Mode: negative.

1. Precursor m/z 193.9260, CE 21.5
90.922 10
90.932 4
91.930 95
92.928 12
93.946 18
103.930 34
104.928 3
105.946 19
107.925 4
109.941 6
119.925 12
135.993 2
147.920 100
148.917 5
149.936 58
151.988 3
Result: Likely inorganic or metal-containing ion. tR 3.8 min.

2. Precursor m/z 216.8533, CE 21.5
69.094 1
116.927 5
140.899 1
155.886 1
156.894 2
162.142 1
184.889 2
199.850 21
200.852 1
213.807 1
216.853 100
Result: Likely inorganic or metal-containing ion. tR 3.8 min.

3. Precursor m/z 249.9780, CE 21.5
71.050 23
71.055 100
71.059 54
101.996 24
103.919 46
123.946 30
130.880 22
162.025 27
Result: Likely inorganic or metal-containing ion. This scan alone may not settle the call. tR 3.8 min.

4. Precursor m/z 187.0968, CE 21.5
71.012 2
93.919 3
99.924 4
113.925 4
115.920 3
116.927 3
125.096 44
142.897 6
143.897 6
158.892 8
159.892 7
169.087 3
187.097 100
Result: Likely inorganic or metal-containing ion. This scan alone may not settle the call. tR 3.8 min.

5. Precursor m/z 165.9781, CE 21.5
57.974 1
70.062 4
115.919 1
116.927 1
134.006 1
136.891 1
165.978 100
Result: Likely inorganic or metal-containing ion. This scan alone may not settle the call. tR 3.8 min.

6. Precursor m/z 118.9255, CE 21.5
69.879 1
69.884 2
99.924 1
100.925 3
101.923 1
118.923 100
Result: Likely inorganic or metal-containing ion. tR 3.8 min.

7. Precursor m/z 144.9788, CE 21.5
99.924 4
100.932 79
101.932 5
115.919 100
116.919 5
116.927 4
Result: Likely inorganic or metal-containing ion. The spectrum may be mixed. tR 3.8 min.

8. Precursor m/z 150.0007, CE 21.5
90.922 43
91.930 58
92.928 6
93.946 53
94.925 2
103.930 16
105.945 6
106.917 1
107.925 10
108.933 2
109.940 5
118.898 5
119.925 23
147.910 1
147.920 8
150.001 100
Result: Likely inorganic or metal-containing ion. The spectrum may be mixed. tR 3.8 min.

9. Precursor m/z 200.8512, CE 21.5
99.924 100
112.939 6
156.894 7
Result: Likely inorganic or metal-containing ion. This scan alone may not settle the call. The spectrum may be mixed. tR 3.8 min.

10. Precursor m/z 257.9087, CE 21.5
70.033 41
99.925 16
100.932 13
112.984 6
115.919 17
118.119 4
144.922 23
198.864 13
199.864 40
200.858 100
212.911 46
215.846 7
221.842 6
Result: Likely inorganic or metal-containing ion. tR 3.9 min.

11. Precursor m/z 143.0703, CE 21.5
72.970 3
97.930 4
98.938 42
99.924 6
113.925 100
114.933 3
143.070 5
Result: Likely inorganic or metal-containing ion. The spectrum may be mixed. tR 3.8 min.

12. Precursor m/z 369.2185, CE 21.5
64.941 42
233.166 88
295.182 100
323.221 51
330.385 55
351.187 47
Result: Ion formula probably C22H29N2O3-. This scan alone may not settle the call. tR 3.8 min.

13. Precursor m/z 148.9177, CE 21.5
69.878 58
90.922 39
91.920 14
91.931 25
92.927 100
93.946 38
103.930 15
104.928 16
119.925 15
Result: Likely inorganic or metal-containing ion. tR 3.8 min.

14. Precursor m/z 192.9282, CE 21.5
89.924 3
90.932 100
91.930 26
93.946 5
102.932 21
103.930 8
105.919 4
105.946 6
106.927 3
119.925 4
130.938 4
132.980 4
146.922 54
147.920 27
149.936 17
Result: Likely inorganic or metal-containing ion. tR 3.8 min.

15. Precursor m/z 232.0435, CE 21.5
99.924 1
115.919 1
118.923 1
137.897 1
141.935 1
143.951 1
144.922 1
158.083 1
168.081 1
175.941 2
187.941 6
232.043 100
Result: Likely inorganic or metal-containing ion. tR 3.8 min.

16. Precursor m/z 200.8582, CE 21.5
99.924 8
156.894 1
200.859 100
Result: Likely inorganic or metal-containing ion. This scan alone may not settle the call. tR 3.8 min.

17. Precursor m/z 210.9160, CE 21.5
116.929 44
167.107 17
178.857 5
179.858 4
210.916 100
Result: Likely inorganic or metal-containing ion. This scan alone may not settle the call. tR 3.8 min.

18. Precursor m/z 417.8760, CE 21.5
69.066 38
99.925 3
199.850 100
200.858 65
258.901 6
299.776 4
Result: Likely inorganic or metal-containing ion. tR 3.8 min.

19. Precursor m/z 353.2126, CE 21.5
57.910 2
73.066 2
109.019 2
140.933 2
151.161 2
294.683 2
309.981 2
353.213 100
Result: Ion formula probably C23H29O3-. This scan alone may not settle the call. tR 3.8 min.

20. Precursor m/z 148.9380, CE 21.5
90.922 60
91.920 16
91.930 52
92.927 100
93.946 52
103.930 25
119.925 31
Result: Likely inorganic or metal-containing ion. The spectrum may be mixed. tR 3.8 min.

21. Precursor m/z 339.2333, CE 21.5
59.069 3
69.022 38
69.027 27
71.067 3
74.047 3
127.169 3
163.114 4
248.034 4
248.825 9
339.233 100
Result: Ion formula C23H31O2-; adduct and structure open. This scan alone may not settle the call. tR 3.8 min.

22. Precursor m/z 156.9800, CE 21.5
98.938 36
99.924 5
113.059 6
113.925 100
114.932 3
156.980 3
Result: Likely inorganic or metal-containing ion. tR 3.8 min.

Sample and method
Organism or sample type: Solanum lycopersicum
Instrument: Thermo Q Exactive Plus Orbitrap
Sample: strain: Moneymaker; material: roots; treatment: control (no waterlogging); extract: isopropanol/chloroform/methanol lipid extraction; method: C30 reversed phase, negative mode; chromatography: Reversed phase; Thermo Accucore C30 (150 x 2.1mm,2.6um)
Title: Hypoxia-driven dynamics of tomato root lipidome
